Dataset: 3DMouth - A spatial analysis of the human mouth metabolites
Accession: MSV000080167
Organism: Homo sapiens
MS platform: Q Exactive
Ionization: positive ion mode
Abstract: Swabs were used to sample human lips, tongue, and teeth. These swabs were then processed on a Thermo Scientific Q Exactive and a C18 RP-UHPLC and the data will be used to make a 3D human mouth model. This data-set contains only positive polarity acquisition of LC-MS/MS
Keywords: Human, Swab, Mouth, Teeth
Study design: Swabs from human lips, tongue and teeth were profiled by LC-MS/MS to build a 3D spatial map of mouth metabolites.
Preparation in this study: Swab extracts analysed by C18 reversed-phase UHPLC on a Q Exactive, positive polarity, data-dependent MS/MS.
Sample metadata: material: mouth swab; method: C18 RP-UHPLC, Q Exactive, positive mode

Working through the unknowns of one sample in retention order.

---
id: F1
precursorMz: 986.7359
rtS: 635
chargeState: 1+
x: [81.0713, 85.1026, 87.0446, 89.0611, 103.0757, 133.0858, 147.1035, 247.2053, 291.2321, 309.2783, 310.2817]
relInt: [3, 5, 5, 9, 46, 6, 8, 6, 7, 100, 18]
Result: Small ions: 103.0757 C5H11O2+, 87.0446 C4H7O2+.

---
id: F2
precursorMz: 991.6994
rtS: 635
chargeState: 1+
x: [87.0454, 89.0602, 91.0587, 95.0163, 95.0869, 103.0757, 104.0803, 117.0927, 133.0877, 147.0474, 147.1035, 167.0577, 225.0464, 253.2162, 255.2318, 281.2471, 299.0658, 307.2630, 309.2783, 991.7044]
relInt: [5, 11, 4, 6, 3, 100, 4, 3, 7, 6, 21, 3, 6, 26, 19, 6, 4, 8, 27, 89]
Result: Small ions: 103.0757 C5H11O2+, 89.0602 C4H9O2+.

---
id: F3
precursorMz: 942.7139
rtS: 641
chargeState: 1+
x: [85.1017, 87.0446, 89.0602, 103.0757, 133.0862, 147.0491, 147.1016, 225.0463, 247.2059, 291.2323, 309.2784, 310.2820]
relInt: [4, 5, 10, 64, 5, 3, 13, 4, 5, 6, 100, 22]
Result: Small ions: 103.0757 C5H11O2+, 89.0602 C4H9O2+, 87.0446 C4H7O2+.

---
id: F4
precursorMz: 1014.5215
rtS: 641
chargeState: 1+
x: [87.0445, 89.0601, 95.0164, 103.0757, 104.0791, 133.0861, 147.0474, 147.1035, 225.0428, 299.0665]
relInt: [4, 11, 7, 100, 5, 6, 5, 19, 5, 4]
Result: Small ions: 103.0757 C5H11O2+, 89.0601 C4H9O2+.

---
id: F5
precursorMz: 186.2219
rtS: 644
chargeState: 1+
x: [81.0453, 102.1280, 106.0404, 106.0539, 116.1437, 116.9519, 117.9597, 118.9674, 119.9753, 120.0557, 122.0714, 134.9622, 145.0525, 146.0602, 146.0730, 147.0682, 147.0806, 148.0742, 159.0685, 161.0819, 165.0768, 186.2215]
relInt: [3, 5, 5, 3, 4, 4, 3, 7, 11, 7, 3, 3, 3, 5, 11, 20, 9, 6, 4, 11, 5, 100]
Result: Ion formula probably C12H28N+. Possibly formed in the source.

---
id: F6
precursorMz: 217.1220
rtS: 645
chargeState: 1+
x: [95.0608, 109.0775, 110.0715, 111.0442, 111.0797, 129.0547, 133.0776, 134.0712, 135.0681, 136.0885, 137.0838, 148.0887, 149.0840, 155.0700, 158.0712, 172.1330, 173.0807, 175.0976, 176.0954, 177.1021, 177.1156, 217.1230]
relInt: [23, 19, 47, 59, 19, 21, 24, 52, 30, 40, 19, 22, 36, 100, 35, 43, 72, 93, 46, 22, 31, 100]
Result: Small ions: 158.0712 C9H8N3+, 111.0442 C6H7O2+, 110.0715 C5H8N3+, 95.0608 C5H7N2+.

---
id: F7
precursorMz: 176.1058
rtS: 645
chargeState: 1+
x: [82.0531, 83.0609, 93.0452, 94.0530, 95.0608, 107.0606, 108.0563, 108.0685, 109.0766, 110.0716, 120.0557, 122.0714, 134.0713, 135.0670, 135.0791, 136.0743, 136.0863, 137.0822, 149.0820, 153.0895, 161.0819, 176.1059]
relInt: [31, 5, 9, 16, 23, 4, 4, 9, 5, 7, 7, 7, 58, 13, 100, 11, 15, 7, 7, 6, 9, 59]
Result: Small ions: 135.0670 C6H7N4+, 134.0713 C7H8N3+, 122.0714 C6H8N3+, 120.0557 C6H6N3+, 110.0716 C5H8N3+, 109.0766 C6H9N2+.

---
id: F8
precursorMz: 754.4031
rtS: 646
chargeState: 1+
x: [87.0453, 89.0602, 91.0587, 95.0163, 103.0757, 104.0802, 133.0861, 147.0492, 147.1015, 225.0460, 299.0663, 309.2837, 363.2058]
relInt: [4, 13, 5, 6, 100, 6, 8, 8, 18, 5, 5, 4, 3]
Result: Small ions: 103.0757 C5H11O2+, 89.0602 C4H9O2+.

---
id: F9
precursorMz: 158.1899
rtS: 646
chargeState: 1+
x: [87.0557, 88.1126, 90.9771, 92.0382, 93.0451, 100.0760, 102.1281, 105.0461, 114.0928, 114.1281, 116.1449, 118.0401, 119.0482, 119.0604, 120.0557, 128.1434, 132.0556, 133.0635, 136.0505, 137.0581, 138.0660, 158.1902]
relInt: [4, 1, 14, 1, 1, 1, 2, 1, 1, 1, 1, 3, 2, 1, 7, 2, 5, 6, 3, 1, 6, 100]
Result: Likely inorganic or metal-containing ion. This scan alone may not settle the call. Estimated probability 0.78.

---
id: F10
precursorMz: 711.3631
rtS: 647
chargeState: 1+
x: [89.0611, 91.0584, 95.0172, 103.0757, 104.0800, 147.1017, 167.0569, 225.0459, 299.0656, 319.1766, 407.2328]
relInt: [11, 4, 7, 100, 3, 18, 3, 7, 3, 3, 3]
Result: Small ions: 147.1017 C7H15O3+, 103.0757 C5H11O2+.

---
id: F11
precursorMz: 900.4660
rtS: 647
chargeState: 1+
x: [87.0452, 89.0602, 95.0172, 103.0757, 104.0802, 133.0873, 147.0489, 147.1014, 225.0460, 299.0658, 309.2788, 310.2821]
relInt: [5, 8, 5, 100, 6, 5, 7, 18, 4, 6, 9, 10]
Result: Small ions: 103.0757 C5H11O2+, 89.0602 C4H9O2+.

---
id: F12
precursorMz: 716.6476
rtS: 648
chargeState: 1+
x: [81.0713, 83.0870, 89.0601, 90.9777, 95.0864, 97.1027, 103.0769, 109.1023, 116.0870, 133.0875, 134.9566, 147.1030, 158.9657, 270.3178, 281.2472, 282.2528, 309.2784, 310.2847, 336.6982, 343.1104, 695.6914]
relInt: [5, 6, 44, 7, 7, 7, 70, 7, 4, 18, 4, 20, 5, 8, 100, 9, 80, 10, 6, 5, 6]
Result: Small ions: 95.0864 C7H11+, 89.0601 C4H9O2+.

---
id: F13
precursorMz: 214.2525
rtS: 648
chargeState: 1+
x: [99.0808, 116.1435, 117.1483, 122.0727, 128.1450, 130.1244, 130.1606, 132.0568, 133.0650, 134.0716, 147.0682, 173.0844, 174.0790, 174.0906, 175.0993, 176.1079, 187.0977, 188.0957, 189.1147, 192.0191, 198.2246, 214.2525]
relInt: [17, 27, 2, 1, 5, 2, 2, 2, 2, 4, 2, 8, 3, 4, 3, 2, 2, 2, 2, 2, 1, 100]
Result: Ion formula probably C14H32N+. This scan alone may not settle the call.

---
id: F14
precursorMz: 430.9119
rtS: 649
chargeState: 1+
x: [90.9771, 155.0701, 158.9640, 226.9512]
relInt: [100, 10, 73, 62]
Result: Likely inorganic or metal-containing ion. Estimated probability 0.80.

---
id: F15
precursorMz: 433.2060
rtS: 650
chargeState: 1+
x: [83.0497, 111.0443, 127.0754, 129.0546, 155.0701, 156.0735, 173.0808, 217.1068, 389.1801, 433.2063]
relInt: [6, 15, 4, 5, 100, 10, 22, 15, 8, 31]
ion: ["C5H7O+", "C6H7O2+", "C7H11O2+", "C6H9O3+", null, null, "C8H13O4+", "C10H17O5+", "C18H29O9+", "precursor"]
Result: [M+H]+ of C20H32O10; best candidate, uncertain: 1,4,7,14,17,20-hexaoxacyclohexacosane-8,13,21,26-tetrone, O=C1CCCCC(=O)OCCOCCOC(=O)CCCCC(=O)OCCOCCO1. Estimated probability 0.67.
Possible structures for C20H32O10 [M+H]+ (probability): 1,4,7,14,17,20-hexaoxacyclohexacosane-8,13,21,26-tetrone, O=C1CCCCC(=O)OCCOCCOC(=O)CCCCC(=O)OCCOCCO1 0.67 | other 0.33

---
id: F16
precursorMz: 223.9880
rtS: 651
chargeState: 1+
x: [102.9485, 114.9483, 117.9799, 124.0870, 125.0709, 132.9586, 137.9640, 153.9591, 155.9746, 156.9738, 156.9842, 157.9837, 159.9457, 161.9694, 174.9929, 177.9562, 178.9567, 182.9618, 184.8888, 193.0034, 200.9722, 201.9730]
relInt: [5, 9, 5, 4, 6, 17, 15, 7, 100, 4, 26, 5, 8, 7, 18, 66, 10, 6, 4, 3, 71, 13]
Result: Likely inorganic or metal-containing ion. Estimated probability 0.80.

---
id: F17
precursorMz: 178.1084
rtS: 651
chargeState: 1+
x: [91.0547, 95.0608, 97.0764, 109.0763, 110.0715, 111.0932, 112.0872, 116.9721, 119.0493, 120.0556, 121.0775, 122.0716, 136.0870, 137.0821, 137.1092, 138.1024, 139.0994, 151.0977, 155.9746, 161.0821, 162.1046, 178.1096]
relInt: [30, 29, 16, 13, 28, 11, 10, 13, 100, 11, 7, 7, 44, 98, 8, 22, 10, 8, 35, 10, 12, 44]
ion: [null, "C5H7N2+", "C5H9N2+", "C6H9N2+", "C5H8N3+", null, "C5H10N3+", null, null, null, null, "C6H8N3+", "C7H10N3+", "C6H9N4+", null, "C7H12N3+", null, "C7H11N4+", null, "C8H9N4+", null, "precursor"]
Result: The ion is C8H12N5+. Estimated probability 1.00.

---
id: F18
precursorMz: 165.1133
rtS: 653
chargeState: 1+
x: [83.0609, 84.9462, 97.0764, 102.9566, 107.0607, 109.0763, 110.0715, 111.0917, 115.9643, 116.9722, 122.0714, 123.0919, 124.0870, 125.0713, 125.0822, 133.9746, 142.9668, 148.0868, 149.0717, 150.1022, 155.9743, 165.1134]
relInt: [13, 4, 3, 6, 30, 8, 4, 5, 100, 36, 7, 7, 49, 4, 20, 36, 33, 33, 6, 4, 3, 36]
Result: Ion formula probably C8H13N4+. Some main peaks are unassigned, so the spectrum may be mixed.

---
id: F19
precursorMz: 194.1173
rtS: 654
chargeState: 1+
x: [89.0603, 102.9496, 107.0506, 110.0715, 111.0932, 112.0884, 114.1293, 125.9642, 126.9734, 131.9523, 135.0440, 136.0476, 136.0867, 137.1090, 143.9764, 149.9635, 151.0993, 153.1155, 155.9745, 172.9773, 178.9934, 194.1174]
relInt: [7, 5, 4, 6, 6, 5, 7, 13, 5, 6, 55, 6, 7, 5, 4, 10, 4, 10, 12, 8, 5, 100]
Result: Ion formula probably C11H16NO2+.

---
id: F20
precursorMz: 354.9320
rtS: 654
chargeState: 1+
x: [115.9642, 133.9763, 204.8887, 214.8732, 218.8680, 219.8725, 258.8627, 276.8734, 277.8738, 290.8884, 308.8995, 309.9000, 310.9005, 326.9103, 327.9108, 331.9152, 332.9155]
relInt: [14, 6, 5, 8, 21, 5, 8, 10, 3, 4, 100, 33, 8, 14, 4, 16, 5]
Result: Likely inorganic or metal-containing ion. Estimated probability 0.80.

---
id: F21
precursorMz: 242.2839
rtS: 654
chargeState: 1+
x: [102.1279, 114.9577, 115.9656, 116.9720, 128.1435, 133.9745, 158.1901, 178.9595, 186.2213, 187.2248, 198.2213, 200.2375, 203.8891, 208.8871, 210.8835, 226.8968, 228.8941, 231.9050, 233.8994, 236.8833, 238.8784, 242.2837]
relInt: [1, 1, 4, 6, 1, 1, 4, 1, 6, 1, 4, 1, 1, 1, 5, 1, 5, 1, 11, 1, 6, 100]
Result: Ion formula probably C16H36N+.

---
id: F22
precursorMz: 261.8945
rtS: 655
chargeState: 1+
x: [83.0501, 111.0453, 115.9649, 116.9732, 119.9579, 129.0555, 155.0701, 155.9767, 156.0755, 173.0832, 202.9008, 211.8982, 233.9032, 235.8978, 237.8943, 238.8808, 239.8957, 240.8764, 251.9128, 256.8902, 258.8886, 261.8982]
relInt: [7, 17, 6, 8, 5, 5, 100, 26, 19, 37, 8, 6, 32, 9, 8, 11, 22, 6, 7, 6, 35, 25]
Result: Likely inorganic or metal-containing ion. Estimated probability 0.80.
